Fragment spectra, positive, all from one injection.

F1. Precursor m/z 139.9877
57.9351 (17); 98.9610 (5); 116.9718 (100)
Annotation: Reads as inorganic or metal-containing ion. tR 11.0 min.

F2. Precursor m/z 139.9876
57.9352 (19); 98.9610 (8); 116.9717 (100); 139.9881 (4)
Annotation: Reads as inorganic or metal-containing ion. tR 11.5 min.

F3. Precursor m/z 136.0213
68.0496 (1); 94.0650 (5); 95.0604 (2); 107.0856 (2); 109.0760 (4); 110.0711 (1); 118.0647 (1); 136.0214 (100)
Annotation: No formula scored well. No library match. tR 11.7 min.

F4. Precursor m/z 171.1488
55.0548 (3); 72.0446 (51) [C3H6NO+ (C6H13N lost)]; 83.0853 (14) [C6H11+ (C3H8N2O lost)]; 89.0709 (91) [C3H9N2O+ (C6H10 lost)]; 92.0494 (5) [C6H6N+ (C3H13NO lost)]; 93.0574 (9); 100.9179 (3); 116.9717 (8); 130.0613 (7); 171.1488 (100) [C9H19N2O+ (precursor)]
Annotation: Tentatively 3-Cyclohexyl-1,1-dimethylurea, CN(C)C(=O)NC1CCCCC1 (C9H18N2O, [M+H]+). tR 11.7 min.
Ranked candidates for C9H18N2O [M+H]+: 3-Cyclohexyl-1,1-dimethylurea, CN(C)C(=O)NC1CCCCC1 (0.58); something else (0.42)

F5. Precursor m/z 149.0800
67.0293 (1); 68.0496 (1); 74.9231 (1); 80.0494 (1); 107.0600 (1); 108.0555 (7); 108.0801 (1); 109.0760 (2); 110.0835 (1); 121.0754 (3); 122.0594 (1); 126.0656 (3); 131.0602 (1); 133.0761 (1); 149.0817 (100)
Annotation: By mass alone: 121.0754 C7H9N2+, 107.0600 C6H7N2+, 80.0494 C5H6N+, 68.0496 C4H6N+, 67.0293 C3H3N2+. No formula scored well. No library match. tR 11.7 min.

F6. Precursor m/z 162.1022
70.9426 (2); 94.0651 (2) [C6H8N+ (C3H4N2 lost)]; 111.9685 (9); 112.9669 (8); 120.0556 (3) [C6H6N3+ (C3H6 lost)]; 120.0810 (2) [C8H10N+ (CH2N2 lost)]; 121.0757 (5) [C7H9N2+ (C2H3N lost)]; 122.0715 (14) [C6H8N3+ (C3H4 lost)]; 122.0840 (5) [C7H10N2+•]; 134.0714 (3) [C7H8N3+ (C2H4 lost)]; 135.0917 (4) [C8H11N2+ (HCN lost)]; 136.0865 (3) [C7H10N3+ (C2H2 lost)]; 140.0810 (2); 147.0796 (3) [C8H9N3+•]; 159.0891 (2); 162.1022 (100) [C9H12N3+ (precursor)]
Annotation: Tentative composition C9H12N3+. tR 11.7 min.

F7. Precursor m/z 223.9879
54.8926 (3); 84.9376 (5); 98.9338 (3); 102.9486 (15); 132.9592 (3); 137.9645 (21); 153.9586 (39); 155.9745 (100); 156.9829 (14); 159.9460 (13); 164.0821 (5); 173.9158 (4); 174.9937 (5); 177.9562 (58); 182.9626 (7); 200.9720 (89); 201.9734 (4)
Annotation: Reads as inorganic or metal-containing ion. tR 11.8 min.

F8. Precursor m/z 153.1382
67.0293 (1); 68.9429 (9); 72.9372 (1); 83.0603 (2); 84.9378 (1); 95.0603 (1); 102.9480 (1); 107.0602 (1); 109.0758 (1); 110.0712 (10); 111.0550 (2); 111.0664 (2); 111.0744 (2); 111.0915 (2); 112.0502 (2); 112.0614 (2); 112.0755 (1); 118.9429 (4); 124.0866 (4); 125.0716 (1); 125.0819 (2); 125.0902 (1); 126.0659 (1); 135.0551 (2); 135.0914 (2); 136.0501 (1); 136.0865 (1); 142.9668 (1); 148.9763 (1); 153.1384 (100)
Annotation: Tentative composition C9H17N2+. A better scan would help confirm this. tR 11.8 min.

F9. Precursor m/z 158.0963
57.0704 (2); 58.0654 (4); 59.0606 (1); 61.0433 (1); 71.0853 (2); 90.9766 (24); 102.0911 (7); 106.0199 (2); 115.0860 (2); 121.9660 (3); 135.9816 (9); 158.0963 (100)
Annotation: Reads as inorganic or metal-containing ion. A better scan would help confirm this. tR 11.8 min.

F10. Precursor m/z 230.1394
58.0659 (1) [C3H8N+ (C9H8N4 lost)]; 82.0652 (2) [C5H8N+ (C7H8N4 lost)]; 99.1155 (2); 100.0606 (2); 105.9239 (2); 107.0604 (4) [C6H7N2+ (C6H9N3 lost)]; 148.0864 (26) [C8H10N3+ (C4H6N2 lost)]; 149.0714 (3); 149.0823 (3) [C7H9N4+ (C5H7N lost)]; 161.8084 (2); 172.0877 (2) [C10H10N3+ (C2H6N2 lost)]; 188.1189 (2) [C11H14N3+ (CH2N2 lost)]; 189.1144 (16); 211.1265 (4); 212.1257 (2); 230.1404 (100) [C12H16N5+ (precursor)]
Annotation: Composition C12H16N5+; not identified further. A better scan would help confirm this. tR 11.8 min.

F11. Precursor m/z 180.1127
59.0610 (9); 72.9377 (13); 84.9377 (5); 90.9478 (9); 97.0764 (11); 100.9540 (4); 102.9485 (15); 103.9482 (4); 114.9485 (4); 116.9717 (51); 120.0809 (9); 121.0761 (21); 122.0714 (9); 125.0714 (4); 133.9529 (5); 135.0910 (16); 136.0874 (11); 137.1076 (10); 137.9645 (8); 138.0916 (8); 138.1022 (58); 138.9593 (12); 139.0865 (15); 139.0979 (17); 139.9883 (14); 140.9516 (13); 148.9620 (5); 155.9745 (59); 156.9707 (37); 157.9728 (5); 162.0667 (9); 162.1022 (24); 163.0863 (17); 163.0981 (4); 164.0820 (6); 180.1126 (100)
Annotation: Tentative composition C9H14N3O+. tR 11.8 min.

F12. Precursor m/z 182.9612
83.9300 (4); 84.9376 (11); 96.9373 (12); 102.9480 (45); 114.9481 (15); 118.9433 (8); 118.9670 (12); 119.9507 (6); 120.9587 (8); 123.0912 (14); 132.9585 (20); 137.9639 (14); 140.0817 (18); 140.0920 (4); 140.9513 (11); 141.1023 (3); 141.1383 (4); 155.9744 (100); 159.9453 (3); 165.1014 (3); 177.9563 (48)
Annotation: Reads as inorganic or metal-containing ion. tR 11.8 min.

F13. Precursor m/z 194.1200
58.0655 (23) [C3H8N+ (C8H8O2 lost)]; 60.0446 (2); 93.0696 (3) [C7H9+ (C4H7NO2 lost)]; 107.0491 (5) [C7H7O+ (C4H9NO lost)]; 107.0852 (5) [C8H11+ (C3H5NO2 lost)]; 111.0910 (3); 124.0861 (3); 135.0438 (63) [C8H7O2+ (C3H9N lost)]; 135.0914 (9); 135.1166 (10) [C10H15+ (CHNO2 lost)]; 136.0467 (4); 136.0864 (6); 151.0971 (3); 152.0807 (4); 152.0922 (4); 152.1178 (8); 152.1434 (5); 153.1014 (2); 176.0809 (3); 176.1180 (2); 177.0766 (3); 194.1162 (100) [C11H16NO2+ (precursor)]
Annotation: Tentative composition C11H16NO2+. tR 11.8 min.

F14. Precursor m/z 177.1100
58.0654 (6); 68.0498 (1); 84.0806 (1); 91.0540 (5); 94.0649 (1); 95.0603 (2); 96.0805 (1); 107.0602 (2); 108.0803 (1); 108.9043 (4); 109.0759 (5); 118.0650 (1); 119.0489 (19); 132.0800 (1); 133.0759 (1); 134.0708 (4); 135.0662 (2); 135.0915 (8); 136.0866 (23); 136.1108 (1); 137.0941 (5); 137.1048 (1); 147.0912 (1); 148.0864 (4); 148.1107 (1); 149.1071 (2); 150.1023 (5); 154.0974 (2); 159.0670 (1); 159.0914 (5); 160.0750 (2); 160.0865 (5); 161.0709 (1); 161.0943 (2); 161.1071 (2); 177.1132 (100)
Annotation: By mass alone: 109.0759 C6H9N2+, 96.0805 C6H10N+, 95.0603 C5H7N2+, 68.0498 C4H6N+, 58.0654 C3H8N+. No formula scored well. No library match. tR 11.8 min.

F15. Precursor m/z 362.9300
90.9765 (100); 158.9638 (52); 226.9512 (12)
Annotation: Probably not a sample metabolite as such: salt cluster ion, C2H9O10SNa6+. tR 11.8 min.

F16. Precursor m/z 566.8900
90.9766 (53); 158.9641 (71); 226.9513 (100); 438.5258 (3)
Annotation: Reads as inorganic or metal-containing ion. tR 11.8 min.

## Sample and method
Organism: Mus musculus
Instrument: Q Exactive
Method: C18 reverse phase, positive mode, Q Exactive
Treatment: MV
Sleep: sleep deprivation
Latitude and longitude as deposited: 42.06 N, 87.67 W
Material: stool
Time: necropsy
Extract: methanol-water (1:1)
Strain: C57BL/6N
Study: ONR Primary - Stool
Tags: sleep, GNPS, ONR, Stool, Metabolomics
Accession: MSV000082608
